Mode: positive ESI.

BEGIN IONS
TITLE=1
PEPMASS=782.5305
86.0973 34
124.9996 82 C2H6O4P+
184.0726 999 C5H15NO4P+
184.9616 50
185.0737 37
502.3317 62
520.3417 88
599.5028 31
780.0786 205
END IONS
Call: Best ion formula, uncertain: C43H77NO9P+. Observed at 5.9 min.

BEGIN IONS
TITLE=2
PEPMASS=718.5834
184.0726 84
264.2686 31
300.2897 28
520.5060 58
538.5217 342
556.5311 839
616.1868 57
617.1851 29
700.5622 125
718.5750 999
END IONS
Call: Best ion formula, uncertain: C40H78NO9+. The selected precursor is its M+2 isotope peak. Observed at 6.0 min.

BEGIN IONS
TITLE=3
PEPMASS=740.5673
184.0727 119 C5H15NO4P+
599.5042 299 C39H67O4+
740.5577 999 C42H79NO7P+ (precursor)
END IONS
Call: Best ion formula, uncertain: C42H79NO7P+. This scan alone may not settle the call. Observed at 6.1 min.

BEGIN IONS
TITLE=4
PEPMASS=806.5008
86.0965 49 C5H12N+
124.9989 109
184.0715 999
184.8561 83
184.9691 34
185.0640 107 C5H13O7+
185.1670 65
478.3282 39
496.3407 104
550.3310 55
623.5054 44
804.0011 369
END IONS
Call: Best ion formula, uncertain: C42H74NNaO10P+. Another ion of the same compound would help confirm this. Observed at 6.1 min.

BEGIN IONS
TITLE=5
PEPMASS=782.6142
86.0965 50 C5H12N+
124.9987 109
184.0713 999
184.8556 101
185.0640 87
185.1669 61
496.3402 113 C24H51NO7P+
526.3296 47 C26H50NNaO6P+
780.0790 321
END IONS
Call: Best ion formula, uncertain: C43H86NNaO7P+. Another ion of the same compound would help confirm this. Observed at 6.2 min.

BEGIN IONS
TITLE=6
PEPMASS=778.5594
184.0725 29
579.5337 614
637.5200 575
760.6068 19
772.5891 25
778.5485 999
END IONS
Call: Best ion formula, uncertain: C43H82KNO6P+. Another ion of the same compound would help confirm this. Observed at 6.6 min.

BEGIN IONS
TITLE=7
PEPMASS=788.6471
124.9986 51 C2H6O4P+
184.0724 999 C5H15NO4P+
185.0752 543
186.0772 263
786.0931 135
END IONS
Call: Best ion formula, uncertain: C45H91NO7P+. This scan alone may not settle the call. Observed at 6.8 min.

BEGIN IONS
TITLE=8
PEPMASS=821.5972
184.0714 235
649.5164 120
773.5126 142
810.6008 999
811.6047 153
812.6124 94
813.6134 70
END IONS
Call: Best ion formula, uncertain: C45H87KN2O6P+. Another ion of the same compound would help confirm this. Some main peaks are unassigned, so the spectrum may be mixed. Observed at 6.9 min.

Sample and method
Organism: Mus musculus
Sample: material: plasma; treatment: high-fat diet; time: 24 weeks of age; strain: C57BL/6
Dataset: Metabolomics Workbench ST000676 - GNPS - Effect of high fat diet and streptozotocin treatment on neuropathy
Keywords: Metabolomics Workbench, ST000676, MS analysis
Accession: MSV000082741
